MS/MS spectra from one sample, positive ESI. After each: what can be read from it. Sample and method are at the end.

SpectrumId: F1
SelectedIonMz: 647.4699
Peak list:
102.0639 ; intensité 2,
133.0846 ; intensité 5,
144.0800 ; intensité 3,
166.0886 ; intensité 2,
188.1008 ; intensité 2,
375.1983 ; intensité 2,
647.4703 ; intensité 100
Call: Ion formula probably C33H68NaO10+. This scan alone may not settle the call. Elutes at 9.9 min.

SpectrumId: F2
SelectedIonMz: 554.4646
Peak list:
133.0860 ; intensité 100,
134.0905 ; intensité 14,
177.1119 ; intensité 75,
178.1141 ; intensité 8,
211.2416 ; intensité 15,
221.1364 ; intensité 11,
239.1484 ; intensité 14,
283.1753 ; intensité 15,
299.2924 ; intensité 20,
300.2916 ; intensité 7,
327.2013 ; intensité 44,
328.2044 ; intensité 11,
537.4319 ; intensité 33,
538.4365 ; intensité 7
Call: [M+NH4]+ of C29H60O8; a weak lead is CCCCCCCCCCCCCCCOCCOCCOCCOCCOCCOCCOCCO or something close to it. Class: Organooxygen compounds. Elutes at 10.0 min.
Possible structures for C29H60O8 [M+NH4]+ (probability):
  CCCCCCCCCCCCCCCOCCOCCOCCOCCOCCOCCOCCO, p=0.54
  other, p=0.46

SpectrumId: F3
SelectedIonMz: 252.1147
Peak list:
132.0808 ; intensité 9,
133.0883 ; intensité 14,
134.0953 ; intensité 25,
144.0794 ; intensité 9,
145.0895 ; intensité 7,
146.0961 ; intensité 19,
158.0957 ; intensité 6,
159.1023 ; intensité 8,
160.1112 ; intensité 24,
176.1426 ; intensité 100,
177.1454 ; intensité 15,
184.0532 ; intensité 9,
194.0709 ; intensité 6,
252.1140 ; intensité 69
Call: Formula candidates: C14H19ClNO+ 0.45. Elutes at 14.2 min.

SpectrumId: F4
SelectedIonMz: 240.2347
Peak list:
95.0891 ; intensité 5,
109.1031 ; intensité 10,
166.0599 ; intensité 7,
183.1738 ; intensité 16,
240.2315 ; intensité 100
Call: Ion formula probably C15H30NO+. This scan alone may not settle the call. Elutes at 6.1 min.

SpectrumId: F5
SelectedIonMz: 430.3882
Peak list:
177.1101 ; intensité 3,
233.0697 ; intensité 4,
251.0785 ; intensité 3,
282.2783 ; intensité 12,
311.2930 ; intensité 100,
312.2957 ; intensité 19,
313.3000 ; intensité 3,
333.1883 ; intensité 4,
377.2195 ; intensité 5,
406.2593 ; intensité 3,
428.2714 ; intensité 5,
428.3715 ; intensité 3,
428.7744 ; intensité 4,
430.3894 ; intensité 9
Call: [M]+ of C25H52NO4; a weak lead is bis(2-hydroxyethyl)-methyl-(2-octadecanoyloxyethyl)azanium, CCCCCCCCCCCCCCCCCC(=O)OCC[N+](C)(CCO)CCO or something close to it. Elutes at 8.9 min.
Possible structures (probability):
  bis(2-hydroxyethyl)-methyl-(2-octadecanoyloxyethyl)azanium, CCCCCCCCCCCCCCCCCC(=O)OCC[N+](C)(CCO)CCO as [M]+, p=0.59
  2-(2-prop-2-enoxyethoxy)ethyl octadecanoate, C=CCOCCOCCOC(=O)CCCCCCCCCCCCCCCCC as [M+NH4]+, p=0.04
  2-[2-[2-(methylamino)ethoxy]ethoxy]ethyl octadecanoate, CCCCCCCCCCCCCCCCCC(=O)OCCOCCOCCNC as [M+H]+, p=0.03
  other, p=0.34

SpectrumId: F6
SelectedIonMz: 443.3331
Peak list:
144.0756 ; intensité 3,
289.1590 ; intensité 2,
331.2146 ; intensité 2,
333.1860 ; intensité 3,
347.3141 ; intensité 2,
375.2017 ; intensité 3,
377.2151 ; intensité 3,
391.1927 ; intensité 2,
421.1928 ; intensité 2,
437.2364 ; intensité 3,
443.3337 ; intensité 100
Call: Ion formula probably C23H48NaO6+. Another ion of the same compound would help confirm this. Elutes at 8.9 min.

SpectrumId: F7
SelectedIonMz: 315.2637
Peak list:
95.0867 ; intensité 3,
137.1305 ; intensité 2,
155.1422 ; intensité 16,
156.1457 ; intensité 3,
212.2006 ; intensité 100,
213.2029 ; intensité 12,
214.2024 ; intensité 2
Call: [M+H]+ of C17H34N2O3; best candidate, uncertain: 2-[3-(decanoylamino)propyl-dimethylazaniumyl]acetate, CCCCCCCCCC(=O)NCCC[N+](C)(C)CC(=O)[O-]. Elutes at 5.4 min.
Possible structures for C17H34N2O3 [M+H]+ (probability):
  2-[3-(decanoylamino)propyl-dimethylazaniumyl]acetate, CCCCCCCCCC(=O)NCCC[N+](C)(C)CC(=O)[O-], p=0.54
  other, p=0.46

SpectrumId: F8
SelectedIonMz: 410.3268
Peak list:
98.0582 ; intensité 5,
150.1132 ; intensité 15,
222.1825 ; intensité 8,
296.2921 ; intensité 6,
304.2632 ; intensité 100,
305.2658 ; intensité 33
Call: Ion formula probably C24H44NO4+. Elutes at 8.0 min.
Possible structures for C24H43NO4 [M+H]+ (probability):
  CCC=CCC=CCC=CCCCCCCCC(=O)NCCOCCOCCO, p=0.43
  other, p=0.57

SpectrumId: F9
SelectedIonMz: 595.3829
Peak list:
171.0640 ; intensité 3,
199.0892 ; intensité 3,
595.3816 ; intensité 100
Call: The ion is C33H55O9+. This scan alone may not settle the call. Elutes at 8.4 min.

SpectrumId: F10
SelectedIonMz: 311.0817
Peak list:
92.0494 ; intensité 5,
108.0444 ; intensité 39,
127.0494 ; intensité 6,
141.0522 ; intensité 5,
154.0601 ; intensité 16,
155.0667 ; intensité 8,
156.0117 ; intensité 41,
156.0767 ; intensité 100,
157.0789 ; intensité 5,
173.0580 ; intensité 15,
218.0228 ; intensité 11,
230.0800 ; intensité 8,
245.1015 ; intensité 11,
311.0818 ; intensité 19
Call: Likely Sulfadimethoxine, COc1cc(NS(=O)(=O)c2ccc(N)cc2)nc(OC)n1 (C12H14N4O4S, [M+H]+). Class: Benzene and substituted derivatives. Elutes at 4.7 min.
Possible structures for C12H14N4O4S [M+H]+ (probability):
  Sulfadimethoxine, COc1cc(NS(=O)(=O)c2ccc(N)cc2)nc(OC)n1, p=0.78
  sulphamoprine, COc1cc(OC)nc(NS(=O)(=O)c2ccc(N)cc2)n1, p=0.09
  Sulfadoxine, COc1ncnc(NS(=O)(=O)c2ccc(N)cc2)c1OC, p=0.05
  other, p=0.08

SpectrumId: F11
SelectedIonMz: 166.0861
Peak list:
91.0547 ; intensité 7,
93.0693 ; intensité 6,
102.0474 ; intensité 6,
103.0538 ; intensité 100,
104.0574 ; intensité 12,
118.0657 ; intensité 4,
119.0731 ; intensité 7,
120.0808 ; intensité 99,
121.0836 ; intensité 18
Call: Neutral losses: CH2O2 to 120.0808. [M+H]+ of C9H11NO2; best candidate, uncertain: Phenylalanine, NC(Cc1ccccc1)C(=O)O. Elutes at 0.8 min.
Possible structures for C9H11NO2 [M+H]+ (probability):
  Phenylalanine, NC(Cc1ccccc1)C(=O)O, p=0.67
  other, p=0.33

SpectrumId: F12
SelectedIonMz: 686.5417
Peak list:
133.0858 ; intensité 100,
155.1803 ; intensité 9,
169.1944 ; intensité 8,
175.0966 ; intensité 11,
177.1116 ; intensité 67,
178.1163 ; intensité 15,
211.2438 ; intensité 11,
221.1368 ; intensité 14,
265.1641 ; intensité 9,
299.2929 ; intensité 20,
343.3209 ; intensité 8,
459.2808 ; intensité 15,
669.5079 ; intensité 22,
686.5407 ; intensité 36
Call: Likely formula C35H72O11 ([M+NH4]+, ion C35H76NO11+). This scan alone may not settle the call. Elutes at 9.9 min.
Possible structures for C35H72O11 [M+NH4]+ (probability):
  CCCCCCCCCCCCCCCOCCOCCOCCOCCOCCOCCOCCOCCOCCOCCO, p=0.33
  other, p=0.67

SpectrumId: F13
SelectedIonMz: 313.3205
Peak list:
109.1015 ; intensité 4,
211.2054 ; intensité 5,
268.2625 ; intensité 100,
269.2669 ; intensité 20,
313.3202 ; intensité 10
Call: Neutral losses: C2H7N to 268.2625. [M+H]+ of C19H40N2O; probably N-[3-(dimethylamino)propyl]tetradecanamide, CCCCCCCCCCCCCC(=O)NCCCN(C)C or a near isomer. Class: Fatty Acyls. Elutes at 7.0 min.
Possible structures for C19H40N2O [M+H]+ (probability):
  N-[3-(dimethylamino)propyl]tetradecanamide, CCCCCCCCCCCCCC(=O)NCCCN(C)C, p=0.81
  other, p=0.19

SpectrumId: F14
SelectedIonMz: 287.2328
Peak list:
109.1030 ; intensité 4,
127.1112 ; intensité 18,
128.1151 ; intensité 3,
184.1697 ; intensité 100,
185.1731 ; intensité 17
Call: Likely carboxymethyl-dimethyl-[3-(octanoylamino)propyl]azanium, CCCCCCCC(=O)NCCC[N+](C)(C)CC(=O)[O-] (C15H30N2O3, [M+H]+). Elutes at 4.4 min.
Possible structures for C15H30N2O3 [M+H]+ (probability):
  carboxymethyl-dimethyl-[3-(octanoylamino)propyl]azanium, CCCCCCCC(=O)NCCC[N+](C)(C)CC(=O)[O-], p=0.82
  other, p=0.18

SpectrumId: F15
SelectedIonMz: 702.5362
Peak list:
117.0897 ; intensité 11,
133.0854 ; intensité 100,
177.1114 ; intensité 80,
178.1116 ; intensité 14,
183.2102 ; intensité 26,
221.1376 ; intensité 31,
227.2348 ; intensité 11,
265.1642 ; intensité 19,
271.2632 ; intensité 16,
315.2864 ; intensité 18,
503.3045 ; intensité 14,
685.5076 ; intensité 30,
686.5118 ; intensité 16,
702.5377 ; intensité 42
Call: Neutral losses: NH3 to 685.5076. Likely formula C35H72O12 ([M+NH4]+, ion C35H76NO12+). Class: Organooxygen compounds. Elutes at 9.0 min.
Possible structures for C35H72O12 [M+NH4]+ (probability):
  CCCCCCCCCCCCCOCCOCCOCCOCCOCCOCCOCCOCCOCCOCCOCCO, p=0.32
  CC(C)CCCCCCCCCCOCCOCCOCCOCCOCCOCCOCCOCCOCCOCCOCCO, p=0.04
  other, p=0.64

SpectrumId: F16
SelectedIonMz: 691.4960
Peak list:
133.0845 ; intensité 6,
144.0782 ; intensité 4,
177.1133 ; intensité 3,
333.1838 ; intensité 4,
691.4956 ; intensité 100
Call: Likely formula C35H72O11 ([M+Na]+, ion C35H72NaO11+). Another ion of the same compound would help confirm this. Elutes at 9.9 min.

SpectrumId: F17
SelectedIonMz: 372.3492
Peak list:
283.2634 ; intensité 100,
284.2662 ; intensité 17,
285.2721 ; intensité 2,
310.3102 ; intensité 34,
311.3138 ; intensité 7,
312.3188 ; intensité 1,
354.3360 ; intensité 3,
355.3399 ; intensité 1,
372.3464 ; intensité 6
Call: Likely formula C22H45NO3 ([M+H]+, ion C22H46NO3+). Elutes at 8.3 min.
Possible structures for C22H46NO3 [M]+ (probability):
  2-hexadecanoyloxyethyl-(2-hydroxyethyl)-dimethylazanium, CCCCCCCCCCCCCCCC(=O)OCC[N+](C)(C)CCO, p=0.11
  other, p=0.89

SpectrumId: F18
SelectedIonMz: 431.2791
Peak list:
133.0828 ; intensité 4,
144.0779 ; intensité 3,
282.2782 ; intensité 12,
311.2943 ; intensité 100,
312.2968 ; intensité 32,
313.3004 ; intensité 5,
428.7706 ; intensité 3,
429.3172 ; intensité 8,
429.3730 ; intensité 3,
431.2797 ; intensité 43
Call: The ion is C26H39O5+. This scan alone may not settle the call. Elutes at 8.9 min.

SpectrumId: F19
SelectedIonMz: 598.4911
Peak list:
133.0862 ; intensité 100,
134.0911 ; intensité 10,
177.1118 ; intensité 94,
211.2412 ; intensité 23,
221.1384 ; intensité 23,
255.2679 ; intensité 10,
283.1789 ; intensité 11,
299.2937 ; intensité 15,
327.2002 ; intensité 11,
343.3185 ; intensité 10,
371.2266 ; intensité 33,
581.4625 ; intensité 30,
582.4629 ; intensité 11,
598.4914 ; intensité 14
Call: Neutral losses: NH3 to 581.4625. [M+NH4]+ of C31H64O9; a weak lead is CCCCCCCCCCCCCCCOCCOCCOCCOCCOCCOCCOCCOCCO or something close to it. Elutes at 10.0 min.
Possible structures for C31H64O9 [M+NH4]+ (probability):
  CCCCCCCCCCCCCCCOCCOCCOCCOCCOCCOCCOCCOCCO, p=0.41
  other, p=0.59

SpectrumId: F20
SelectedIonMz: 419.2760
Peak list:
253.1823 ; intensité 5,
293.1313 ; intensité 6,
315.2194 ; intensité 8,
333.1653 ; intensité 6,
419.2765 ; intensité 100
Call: Ion formula probably C23H40NaO5+. Another ion of the same compound would help confirm this. Elutes at 8.4 min.

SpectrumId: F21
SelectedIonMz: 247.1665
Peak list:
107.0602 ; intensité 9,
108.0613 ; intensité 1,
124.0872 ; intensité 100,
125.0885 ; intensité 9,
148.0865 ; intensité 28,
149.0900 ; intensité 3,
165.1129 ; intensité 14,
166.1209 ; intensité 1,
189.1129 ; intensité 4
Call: Ion formula probably C12H19N6+. Elutes at 14.2 min.

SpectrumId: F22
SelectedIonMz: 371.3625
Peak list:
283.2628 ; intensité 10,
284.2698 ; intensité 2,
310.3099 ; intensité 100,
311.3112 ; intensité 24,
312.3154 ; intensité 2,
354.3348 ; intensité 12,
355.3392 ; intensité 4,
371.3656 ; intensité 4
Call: Neutral losses: NH3 to 354.3348. Likely formula C22H46N2O2 ([M+H]+, ion C22H47N2O2+). Elutes at 8.3 min.
Possible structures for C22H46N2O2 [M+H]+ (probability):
  N-[2-(2-hydroxyethylamino)ethyl]octadecanamide, CCCCCCCCCCCCCCCCCC(=O)NCCNCCO, p=0.30
  N-(2-aminoethyl)-N-(2-hydroxyethyl)octadecanamide, CCCCCCCCCCCCCCCCCC(=O)N(CCN)CCO, p=0.03
  other, p=0.67

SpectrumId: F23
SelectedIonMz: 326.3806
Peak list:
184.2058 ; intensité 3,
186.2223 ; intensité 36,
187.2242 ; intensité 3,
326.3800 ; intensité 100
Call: [M]+ of C22H48N; a weak lead is Didecyl-dimethylammonium, CCCCCCCCCC[N+](C)(C)CCCCCCCCCC or something close to it. Class: Organonitrogen compounds. This scan alone may not settle the call. Elutes at 8.8 min.
Possible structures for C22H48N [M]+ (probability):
  Didecyl-dimethylammonium, CCCCCCCCCC[N+](C)(C)CCCCCCCCCC, p=0.66
  other, p=0.34

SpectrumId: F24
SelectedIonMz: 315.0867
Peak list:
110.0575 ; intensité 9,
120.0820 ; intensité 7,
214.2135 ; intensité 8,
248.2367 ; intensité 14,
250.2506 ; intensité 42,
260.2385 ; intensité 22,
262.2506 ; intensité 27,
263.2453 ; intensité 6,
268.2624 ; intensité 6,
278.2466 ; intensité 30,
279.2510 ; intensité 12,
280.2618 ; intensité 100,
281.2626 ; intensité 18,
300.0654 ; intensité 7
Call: Ion formula probably C17H15O6+. This scan alone may not settle the call. Some main peaks are unassigned, so the spectrum may be mixed. Elutes at 6.5 min.

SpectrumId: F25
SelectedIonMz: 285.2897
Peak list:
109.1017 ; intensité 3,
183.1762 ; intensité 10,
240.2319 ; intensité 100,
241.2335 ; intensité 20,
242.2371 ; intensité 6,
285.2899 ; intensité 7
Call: Neutral losses: C2H7N to 240.2319. [M+H]+ of C17H36N2O; probably N-[3-(Dimethylamino)propyl]dodecanamide, CCCCCCCCCCCC(=O)NCCCN(C)C or a near isomer. Class: Fatty Acyls. Elutes at 6.3 min.
Possible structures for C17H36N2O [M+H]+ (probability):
  N-[3-(Dimethylamino)propyl]dodecanamide, CCCCCCCCCCCC(=O)NCCCN(C)C, p=0.90
  other, p=0.10

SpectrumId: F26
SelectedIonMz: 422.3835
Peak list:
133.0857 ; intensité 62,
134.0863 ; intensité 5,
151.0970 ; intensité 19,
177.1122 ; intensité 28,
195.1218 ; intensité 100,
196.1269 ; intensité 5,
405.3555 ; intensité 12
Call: Neutral losses: NH3 to 405.3555. [M+NH4]+ of C23H48O5; a weak lead is 2-[2-[2-(2-pentadecoxyethoxy)ethoxy]ethoxy]ethanol, CCCCCCCCCCCCCCCOCCOCCOCCOCCO or something close to it. Class: Organooxygen compounds. Elutes at 10.2 min.
Possible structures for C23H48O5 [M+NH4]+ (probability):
  2-[2-[2-(2-pentadecoxyethoxy)ethoxy]ethoxy]ethanol, CCCCCCCCCCCCCCCOCCOCCOCCOCCO, p=0.70
  other, p=0.30

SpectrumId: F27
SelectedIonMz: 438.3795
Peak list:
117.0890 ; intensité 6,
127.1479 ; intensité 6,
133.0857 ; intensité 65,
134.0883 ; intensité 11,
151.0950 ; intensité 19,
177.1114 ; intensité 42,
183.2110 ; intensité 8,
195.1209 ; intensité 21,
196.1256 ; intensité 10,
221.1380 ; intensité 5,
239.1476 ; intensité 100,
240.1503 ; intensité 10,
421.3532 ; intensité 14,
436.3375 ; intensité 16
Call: Neutral losses: NH3 to 421.3532. Likely formula C23H48O6 ([M+NH4]+, ion C23H52NO6+). Class: Organooxygen compounds. Elutes at 9.2 min.
Possible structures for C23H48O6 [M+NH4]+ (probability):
  2-[2-[2-[2-(2-tridecoxyethoxy)ethoxy]ethoxy]ethoxy]ethanol, CCCCCCCCCCCCCOCCOCCOCCOCCOCCO, p=0.13
  CCCCCCCCCCCC(C)OCCOCCOCCOCCOCCO (in silico), p=0.12
  other, p=0.75

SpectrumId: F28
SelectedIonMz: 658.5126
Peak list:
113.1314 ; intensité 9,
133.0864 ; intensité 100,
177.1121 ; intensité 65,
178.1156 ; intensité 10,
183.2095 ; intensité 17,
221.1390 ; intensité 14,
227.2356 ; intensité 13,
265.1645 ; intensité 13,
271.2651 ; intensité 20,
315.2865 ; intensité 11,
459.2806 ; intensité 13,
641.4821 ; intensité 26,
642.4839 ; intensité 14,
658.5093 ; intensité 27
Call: Neutral losses: NH3 to 641.4821. [M+NH4]+ of C33H68O11; a weak lead is C13-Alcohol-10-ethoxylate, CCCCCCCCCCCCCOCCOCCOCCOCCOCCOCCOCCOCCOCCOCCO or something close to it. Class: Organooxygen compounds. Elutes at 9.0 min.
Possible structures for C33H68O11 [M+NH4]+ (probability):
  C13-Alcohol-10-ethoxylate, CCCCCCCCCCCCCOCCOCCOCCOCCOCCOCCOCCOCCOCCOCCO, p=0.41
  CC(C)CCCCCCCCCCOCCOCCOCCOCCOCCOCCOCCOCCOCCOCCO, p=0.04
  other, p=0.55

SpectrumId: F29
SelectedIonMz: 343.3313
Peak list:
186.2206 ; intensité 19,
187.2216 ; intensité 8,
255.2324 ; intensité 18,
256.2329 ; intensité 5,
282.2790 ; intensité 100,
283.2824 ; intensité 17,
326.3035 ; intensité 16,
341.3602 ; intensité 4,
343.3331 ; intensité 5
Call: Neutral losses: NH3 to 326.3035. Likely formula C20H42N2O2 ([M+H]+, ion C20H43N2O2+). Elutes at 7.6 min.
Possible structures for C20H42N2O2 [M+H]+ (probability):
  N-[2-(2-hydroxyethylamino)ethyl]hexadecanamide, CCCCCCCCCCCCCCCC(=O)NCCNCCO, p=0.30
  CCCCCCCCCCCCCCCC(=O)N(CCN)CCO (in silico), p=0.09
  other, p=0.61

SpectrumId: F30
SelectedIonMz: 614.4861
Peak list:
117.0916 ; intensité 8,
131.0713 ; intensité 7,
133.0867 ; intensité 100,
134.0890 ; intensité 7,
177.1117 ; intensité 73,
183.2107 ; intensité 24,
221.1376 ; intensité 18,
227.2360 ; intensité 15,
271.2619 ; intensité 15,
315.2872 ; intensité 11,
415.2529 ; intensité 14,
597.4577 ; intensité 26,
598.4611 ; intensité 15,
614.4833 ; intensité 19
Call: Neutral losses: NH3 to 597.4577. [M+NH4]+ of C31H64O10; a weak lead is CCCCCCCCCCCCCOCCOCCOCCOCCOCCOCCOCCOCCOCCO or something close to it. Class: Organooxygen compounds. Elutes at 9.0 min.
Possible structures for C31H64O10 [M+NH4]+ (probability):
  CCCCCCCCCCCCCOCCOCCOCCOCCOCCOCCOCCOCCOCCO, p=0.37
  CC(C)CCCCCCCCCCOCCOCCOCCOCCOCCOCCOCCOCCOCCO, p=0.06
  CCCCCCCCCCC(C)COCCOCCOCCOCCOCCOCCOCCOCCOCCO, p=0.04
  other, p=0.53

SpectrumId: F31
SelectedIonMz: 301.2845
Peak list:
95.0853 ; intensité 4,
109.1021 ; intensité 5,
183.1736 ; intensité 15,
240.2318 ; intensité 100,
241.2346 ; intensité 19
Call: [M+H]+ of C17H36N2O2; probably lauramidopropyl dimethylamine oxide, CCCCCCCCCCCC(=O)NCCC[N+](C)(C)[O-] or a near isomer. Class: Fatty Acyls. Elutes at 6.3 min.
Possible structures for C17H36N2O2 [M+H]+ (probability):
  lauramidopropyl dimethylamine oxide, CCCCCCCCCCCC(=O)NCCC[N+](C)(C)[O-], p=0.76
  other, p=0.24

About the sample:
Species named by the depositors: Homo sapiens
MS platform: maXis
Health: no asthma
Material: child mattress dust
Study: Mattress Dust
